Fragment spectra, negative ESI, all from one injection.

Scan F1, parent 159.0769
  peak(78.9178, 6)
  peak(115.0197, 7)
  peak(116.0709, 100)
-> Likely formula C6H12N2O3 ([M-H]-, ion C6H11N2O3-). This scan alone may not settle the call. Confidence 0.81. Observed at 81 s. Energy setting: 57.
Peak assignments: 116.0709 = C5H10NO2-
Possible structures for C6H12N2O3 [M-H]- (probability): N-carbamoyl-valine, CC(C)C(NC(N)=O)C(=O)O, p=0.14 | 5-(carbamoylamino)pentanoic acid, NC(=O)NCCCCC(=O)O, p=0.03 | 4-(carbamoylamino)-2-methylbutanoic acid, CC(CCNC(N)=O)C(=O)O, p=0.03 | not listed, p=0.80

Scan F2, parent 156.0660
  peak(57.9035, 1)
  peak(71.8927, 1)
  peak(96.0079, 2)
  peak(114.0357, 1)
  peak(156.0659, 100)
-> Tentative composition C7H10NO3-. Observed at 82 s. Energy setting: 57.

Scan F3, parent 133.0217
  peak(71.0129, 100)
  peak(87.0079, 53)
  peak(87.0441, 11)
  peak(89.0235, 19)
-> Unknown. The spectrum may be mixed. Observed at 82 s. Energy setting: 57.

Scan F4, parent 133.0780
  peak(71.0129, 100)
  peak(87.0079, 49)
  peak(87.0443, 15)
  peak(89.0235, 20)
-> Unknown. The spectrum may be mixed. Observed at 83 s. Energy setting: 57.

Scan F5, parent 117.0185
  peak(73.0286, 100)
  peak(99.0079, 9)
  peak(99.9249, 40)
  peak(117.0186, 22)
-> [M-H]- of C4H6O4, probably Succinic acid, O=C(O)CCC(=O)O. Confidence 0.75. Observed at 83 s. Energy setting: 57.
Peak assignments: 73.0286 = C3H5O2- | 99.0079 = C4H3O3- | 117.0186 = precursor
Possible structures for C4H6O4 [M-H]- (probability): Succinic acid, O=C(O)CCC(=O)O, p=0.75 | not listed, p=0.25

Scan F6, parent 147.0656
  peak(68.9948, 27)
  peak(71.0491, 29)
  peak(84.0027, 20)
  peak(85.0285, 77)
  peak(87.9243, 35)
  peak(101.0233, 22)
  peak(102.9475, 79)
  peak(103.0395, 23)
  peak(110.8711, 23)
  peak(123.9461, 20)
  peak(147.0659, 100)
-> Tentative composition C6H11O4-. Observed at 83 s. Energy setting: 57.

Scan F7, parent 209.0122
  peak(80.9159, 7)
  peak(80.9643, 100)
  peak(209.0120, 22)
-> Ion formula C6H9O6S-; adduct and structure open. This scan alone may not settle the call. Confidence 0.96. Observed at 83 s. Energy setting: 57.
Peak assignments: 80.9643 = HO3S- | 209.0120 = precursor

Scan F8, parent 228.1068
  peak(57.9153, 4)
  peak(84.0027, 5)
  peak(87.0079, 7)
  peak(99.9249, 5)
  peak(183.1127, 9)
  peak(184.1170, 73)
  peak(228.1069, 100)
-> Ion formula C10H15N2O4-; adduct and structure open. What was isolated is the M+1 isotope of that ion. Observed at 84 s. Energy setting: 57.

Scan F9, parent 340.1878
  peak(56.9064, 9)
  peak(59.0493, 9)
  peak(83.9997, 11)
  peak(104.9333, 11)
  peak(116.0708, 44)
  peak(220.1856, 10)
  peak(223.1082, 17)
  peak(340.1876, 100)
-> Ion formula C16H26N3O5-; adduct and structure open. This scan alone may not settle the call. Confidence 0.96. Observed at 85 s. Energy setting: 57.
Peak assignments: 59.0493 = C3H7O- | 116.0708 = C5H10NO2- | 223.1082 = C11H15N2O3- | 340.1876 = precursor

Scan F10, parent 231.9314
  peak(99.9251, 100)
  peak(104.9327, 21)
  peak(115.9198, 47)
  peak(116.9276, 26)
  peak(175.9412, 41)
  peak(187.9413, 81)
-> Likely inorganic or metal-containing ion. Confidence 0.80. Observed at 85 s. Energy setting: 57.

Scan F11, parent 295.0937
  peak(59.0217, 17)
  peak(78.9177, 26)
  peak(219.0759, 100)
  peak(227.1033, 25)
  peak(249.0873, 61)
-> Ion formula C13H15N2O6-; adduct and structure open. This scan alone may not settle the call. Confidence 0.96. Observed at 85 s. Energy setting: 57.
Peak assignments: 219.0759 = C11H11N2O3- | 249.0873 = C12H13N2O4-

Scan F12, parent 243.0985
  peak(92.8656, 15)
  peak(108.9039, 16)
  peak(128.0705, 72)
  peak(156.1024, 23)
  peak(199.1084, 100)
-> Tentative composition C10H15N2O5-. Confidence 0.74. Observed at 86 s. Energy setting: 57.
Peak assignments: 128.0705 = C6H10NO2- | 156.1024 = C8H14NO2- | 199.1084 = C9H15N2O3-

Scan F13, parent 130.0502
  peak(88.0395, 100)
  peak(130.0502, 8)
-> Tentative composition C5H8NO3-. Confidence 0.52. Observed at 87 s. Energy setting: 57.
Peak assignments: 88.0395 = C3H6NO2- | 130.0502 = precursor
Possible structures for C5H9NO3 [M-H]- (probability): N-acetylalanine, CC(=O)NC(C)C(=O)O, p=0.22 | N-Acetyl-beta-alanine, CC(=O)NCCC(=O)O, p=0.05 | not listed, p=0.73

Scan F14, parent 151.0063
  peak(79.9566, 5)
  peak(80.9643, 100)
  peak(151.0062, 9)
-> [M-H]- of C4H8O4S, probably 3-oxobutane-1-sulfonic acid, CC(=O)CCS(=O)(=O)O. Likely class: Organic sulfonic acids and derivatives. Confidence 0.71. Observed at 87 s. Energy setting: 57.
Peak assignments: 80.9643 = HO3S- | 151.0062 = precursor
Possible structures for C4H8O4S [M-H]- (probability): 3-oxobutane-1-sulfonic acid, CC(=O)CCS(=O)(=O)O, p=0.71 | not listed, p=0.29

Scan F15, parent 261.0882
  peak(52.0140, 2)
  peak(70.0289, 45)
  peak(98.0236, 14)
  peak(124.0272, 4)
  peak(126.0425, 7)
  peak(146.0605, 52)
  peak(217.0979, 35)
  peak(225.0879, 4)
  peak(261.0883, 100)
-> [M-H]- of C13H14N2O4; a weak lead is O=C(O)CC1NC(=O)C(Cc2ccccc2)NC1=O or something close to it. Confidence 0.67. Observed at 87 s. Energy setting: 57.
Peak assignments: 70.0289 = C3H4NO- | 98.0236 = C4H4NO2- | 146.0605 = C9H8NO- | 217.0979 = C12H13N2O2- | 261.0883 = precursor
Possible structures for C13H14N2O4 [M-H]- (probability): O=C(O)CC1NC(=O)C(Cc2ccccc2)NC1=O, p=0.67 | 6-amino-3-benzyl-1,4-oxazocane-2,5,8-trione, NC1CC(=O)OC(=O)C(Cc2ccccc2)NC1=O, p=0.05 | not listed, p=0.28

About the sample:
Instrument: Thermo Q Exactive HF hybrid Orbitrap
Medium: Brain Heart Infusion
Material: bacterial growth medium
Dose: 20 µM
Treatment: Warfarinsodium
Run type: medium control
This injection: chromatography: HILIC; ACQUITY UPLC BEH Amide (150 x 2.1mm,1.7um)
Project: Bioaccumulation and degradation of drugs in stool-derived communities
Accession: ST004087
